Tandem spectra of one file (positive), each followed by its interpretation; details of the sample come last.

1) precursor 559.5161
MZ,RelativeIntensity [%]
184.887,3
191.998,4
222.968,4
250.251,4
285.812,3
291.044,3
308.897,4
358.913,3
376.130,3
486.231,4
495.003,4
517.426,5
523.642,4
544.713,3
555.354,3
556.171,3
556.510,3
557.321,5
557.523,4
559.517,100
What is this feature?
The ion is C34H68N2NaO2+. This ion alone may not settle the call. Observed at 800 s.

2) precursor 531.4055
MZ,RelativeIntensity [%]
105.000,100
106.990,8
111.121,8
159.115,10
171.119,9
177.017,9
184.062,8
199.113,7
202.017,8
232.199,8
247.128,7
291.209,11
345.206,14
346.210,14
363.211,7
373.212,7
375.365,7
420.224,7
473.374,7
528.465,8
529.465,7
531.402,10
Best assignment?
Tentatively Didodecyl 3,3'-sulphinylbispropionate, CCCCCCCCCCCCOC(=O)CC[S+]([O-])CCC(=O)OCCCCCCCCCCCC or a related isomer (C30H58O5S, [M+H]+). Estimated probability 0.67. Observed at 757 s.
Peak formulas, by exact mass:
105.000: C3H5O2S+
171.119: C10H19S+
199.113: C11H19OS+
345.206: C18H33O4S+
531.402: C30H59O5S+ precursor
Chance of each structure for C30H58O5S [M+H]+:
Didodecyl 3,3'-sulphinylbispropionate, CCCCCCCCCCCCOC(=O)CC[S+]([O-])CCC(=O)OCCCCCCCCCCCC 0.67
none of these 0.33

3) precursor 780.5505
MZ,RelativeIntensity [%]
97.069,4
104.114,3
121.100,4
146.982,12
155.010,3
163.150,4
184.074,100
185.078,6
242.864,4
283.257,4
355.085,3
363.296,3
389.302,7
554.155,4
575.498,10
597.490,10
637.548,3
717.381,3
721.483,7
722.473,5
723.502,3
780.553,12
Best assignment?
Ion formula probably C42H80NNaO8P+. Class: Glycerophospholipids. Estimated probability 0.62. Observed at 785 s.
Peak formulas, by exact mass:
146.982: C2H5NaO4P+
597.490: C39H65O4+
722.473: C38H70NNaO8P+ loss of C4H10
780.553: C42H80NNaO8P+ precursor

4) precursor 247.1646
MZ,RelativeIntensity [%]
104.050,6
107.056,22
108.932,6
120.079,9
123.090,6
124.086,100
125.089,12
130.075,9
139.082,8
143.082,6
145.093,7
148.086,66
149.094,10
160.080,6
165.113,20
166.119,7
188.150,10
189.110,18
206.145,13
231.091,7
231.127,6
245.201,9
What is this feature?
Ion formula probably C12H19N6+. A better scan would help confirm this. Estimated probability 0.73. Observed at 758 s.
Peak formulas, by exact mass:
104.050: C7H6N+
124.086: C6H10N3+
148.086: C8H10N3+ loss of C4H9N3
165.113: C8H13N4+ loss of C4H6N2

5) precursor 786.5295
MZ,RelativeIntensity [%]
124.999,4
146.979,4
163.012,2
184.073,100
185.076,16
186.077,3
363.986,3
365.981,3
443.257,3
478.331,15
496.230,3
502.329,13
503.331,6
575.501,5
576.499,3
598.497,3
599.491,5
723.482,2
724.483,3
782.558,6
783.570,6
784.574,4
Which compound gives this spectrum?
Ion formula probably C40H78NNaO10P+. This ion alone may not settle the call. Estimated probability 0.51. Observed at 753 s.
Peak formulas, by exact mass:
478.331: C24H49NO6P+

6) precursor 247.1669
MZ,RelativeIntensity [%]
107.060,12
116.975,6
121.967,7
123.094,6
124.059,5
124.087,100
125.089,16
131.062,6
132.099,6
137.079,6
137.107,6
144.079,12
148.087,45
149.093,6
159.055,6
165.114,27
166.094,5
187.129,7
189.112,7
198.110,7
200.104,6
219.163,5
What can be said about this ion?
Ion formula probably C12H19N6+. Estimated probability 0.74. Observed at 820 s.
Peak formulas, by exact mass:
107.060: C6H7N2+
124.087: C6H10N3+
137.107: C8H13N2+
148.087: C8H10N3+ loss of C4H9N3
165.114: C8H13N4+ loss of C4H6N2
189.112: C10H13N4+ loss of C2H6N2

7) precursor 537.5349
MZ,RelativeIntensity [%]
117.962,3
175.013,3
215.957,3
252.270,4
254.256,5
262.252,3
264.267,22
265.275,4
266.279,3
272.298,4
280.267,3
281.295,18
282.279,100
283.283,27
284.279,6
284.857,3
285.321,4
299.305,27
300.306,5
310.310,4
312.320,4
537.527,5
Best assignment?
Ion formula probably C34H69N2O2+. Estimated probability 0.63. Observed at 801 s.
Peak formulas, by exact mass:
264.267: C18H34N+
281.295: C18H37N2+
282.279: C18H36NO+
299.305: C18H39N2O+
310.310: C20H40NO+
Chance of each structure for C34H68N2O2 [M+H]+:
N-[2-(hexadecanoylamino)ethyl]hexadecanamide, CCCCCCCCCCCCCCCC(=O)NCCNC(=O)CCCCCCCCCCCCCCC 0.33
N-(2-aminoethyl)-N-hexadecanoylhexadecanamide, CCCCCCCCCCCCCCCC(=O)N(CCN)C(=O)CCCCCCCCCCCCCCC 0.04
none of these 0.63

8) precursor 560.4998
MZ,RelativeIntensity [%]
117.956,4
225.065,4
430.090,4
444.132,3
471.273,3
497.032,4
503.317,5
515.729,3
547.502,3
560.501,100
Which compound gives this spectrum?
The ion is C34H67NNaO3+. This ion alone may not settle the call. Observed at 783 s.

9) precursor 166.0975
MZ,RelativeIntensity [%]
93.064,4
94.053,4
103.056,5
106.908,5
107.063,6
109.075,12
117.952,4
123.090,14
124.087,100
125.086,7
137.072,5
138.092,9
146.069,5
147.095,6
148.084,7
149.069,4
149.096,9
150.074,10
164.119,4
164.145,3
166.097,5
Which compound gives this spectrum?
C8H12N3O+; most likely C8H11N3O as [M+H]+. No structure assigned. Class: Organonitrogen compounds. A better scan would help confirm this. Estimated probability 0.91. Observed at 797 s.
Peak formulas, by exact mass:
109.075: C6H9N2+ loss of C2H3NO
123.090: C7H11N2+ loss of HNCO
124.087: C6H10N3+ loss of C2H2O
137.072: C7H9N2O+ loss of CH3N
166.097: C8H12N3O+ precursor

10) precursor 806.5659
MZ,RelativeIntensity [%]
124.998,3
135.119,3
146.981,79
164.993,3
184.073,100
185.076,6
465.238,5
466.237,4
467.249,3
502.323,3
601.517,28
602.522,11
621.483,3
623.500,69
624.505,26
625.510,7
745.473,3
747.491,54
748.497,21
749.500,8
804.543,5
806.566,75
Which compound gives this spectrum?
Ion formula probably C44H82NNaO8P+. Class: Glycerophospholipids. Estimated probability 0.74. Observed at 762 s.
Peak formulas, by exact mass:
146.981: C2H5NaO4P+
465.238: C23H39NaO6P+
747.491: C41H73NaO8P+ loss of C3H9N
806.566: C44H82NNaO8P+ precursor

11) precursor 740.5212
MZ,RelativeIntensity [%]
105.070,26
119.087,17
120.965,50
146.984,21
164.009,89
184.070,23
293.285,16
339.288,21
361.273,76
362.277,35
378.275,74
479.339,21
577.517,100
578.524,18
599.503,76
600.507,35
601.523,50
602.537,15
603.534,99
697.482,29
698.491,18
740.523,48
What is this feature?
Ion formula probably C41H75NO8P+. Class: Glycerophospholipids. Estimated probability 0.63. Observed at 774 s.
Peak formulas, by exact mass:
105.070: C8H9+
146.984: C4H4O4P+
164.009: C4H7NO4P+
293.285: C20H37O+
339.288: C21H39O3+
361.273: C23H37O3+
577.517: C37H69O4+
599.503: C39H67O4+
603.534: C39H71O4+
697.482: C39H70O8P+ loss of C2H5N
740.523: C41H75NO8P+ precursor

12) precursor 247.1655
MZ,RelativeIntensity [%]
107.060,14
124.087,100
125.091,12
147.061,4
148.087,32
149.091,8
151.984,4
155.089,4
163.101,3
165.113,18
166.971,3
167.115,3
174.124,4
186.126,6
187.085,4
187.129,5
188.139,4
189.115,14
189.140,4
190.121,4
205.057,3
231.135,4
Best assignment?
The ion is C12H19N6+. A better scan would help confirm this. Estimated probability 0.90. Observed at 788 s.
Peak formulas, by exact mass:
107.060: C6H7N2+
124.087: C6H10N3+
148.087: C8H10N3+ loss of C4H9N3
165.113: C8H13N4+ loss of C4H6N2
231.135: C11H15N6+ loss of CH4

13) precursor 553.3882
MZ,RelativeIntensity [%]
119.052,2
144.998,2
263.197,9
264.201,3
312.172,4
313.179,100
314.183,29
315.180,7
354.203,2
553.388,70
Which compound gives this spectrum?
Ion formula probably C30H58NaO5S+. Estimated probability 0.71. Observed at 755 s.
Peak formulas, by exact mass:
263.197: C15H28NaO2+
313.179: C15H30NaO3S+
553.388: C30H58NaO5S+ precursor
Chance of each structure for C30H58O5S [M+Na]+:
Didodecyl 3,3'-sulphinylbispropionate, CCCCCCCCCCCCOC(=O)CC[S+]([O-])CCC(=O)OCCCCCCCCCCCC 0.26
none of these 0.74

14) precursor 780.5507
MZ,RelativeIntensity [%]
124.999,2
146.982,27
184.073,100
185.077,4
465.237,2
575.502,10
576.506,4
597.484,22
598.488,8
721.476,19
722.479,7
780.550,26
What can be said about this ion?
Ion formula probably C42H80NNaO8P+. Class: Glycerophospholipids. Estimated probability 0.62. Observed at 749 s.
Peak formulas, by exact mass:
146.982: C2H5NaO4P+
721.476: C39H71NaO8P+ loss of C3H9N
780.550: C42H80NNaO8P+ precursor

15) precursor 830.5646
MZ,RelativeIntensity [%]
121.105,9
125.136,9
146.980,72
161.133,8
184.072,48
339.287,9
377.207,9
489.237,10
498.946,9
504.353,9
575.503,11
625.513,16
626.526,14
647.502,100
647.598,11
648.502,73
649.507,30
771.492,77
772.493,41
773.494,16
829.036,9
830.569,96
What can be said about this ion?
Likely the lipid PC 38:5 (C46H82NO8P, [M+Na]+). Estimated probability 0.89. Observed at 754 s.
Peak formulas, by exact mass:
146.980: C2H5NaO4P+
161.133: C12H17+
489.237: C25H39NaO6P+
771.492: C43H73NaO8P+ loss of C3H9N
772.493: C42H72NNaO8P+ loss of C4H10
830.569: C46H82NNaO8P+ precursor

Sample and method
Source: Homo sapiens
Mass spectrometer: maXis
Preparation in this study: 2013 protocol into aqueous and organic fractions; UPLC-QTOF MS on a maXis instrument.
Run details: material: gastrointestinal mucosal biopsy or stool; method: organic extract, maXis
Dataset: Human dataset
